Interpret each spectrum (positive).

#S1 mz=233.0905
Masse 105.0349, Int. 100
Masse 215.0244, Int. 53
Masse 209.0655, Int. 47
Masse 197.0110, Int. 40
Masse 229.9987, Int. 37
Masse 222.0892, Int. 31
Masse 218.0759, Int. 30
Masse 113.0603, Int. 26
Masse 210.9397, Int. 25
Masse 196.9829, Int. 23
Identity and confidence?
Small ions: 113.0603 C6H9O2+. No confident formula. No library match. Retention time: 2.7 min.

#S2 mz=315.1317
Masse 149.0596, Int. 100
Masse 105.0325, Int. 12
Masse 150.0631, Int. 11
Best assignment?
Ranked ion formulas (unconfirmed): C10H24N2O7P+ (score 0.12, explains 89%). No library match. Retention time: 2.9 min.

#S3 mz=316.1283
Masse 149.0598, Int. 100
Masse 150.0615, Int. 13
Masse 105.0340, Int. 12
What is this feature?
Ranked ion formulas (unconfirmed): C16H18N3O4+ (score 0.25, explains 62%). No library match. Retention time: 3.1 min.

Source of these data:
Acquired on: maXis
This injection: run type: blank
Study: Danone fermentation study
Keywords: fecal, fermentation, fermented foods
MassIVE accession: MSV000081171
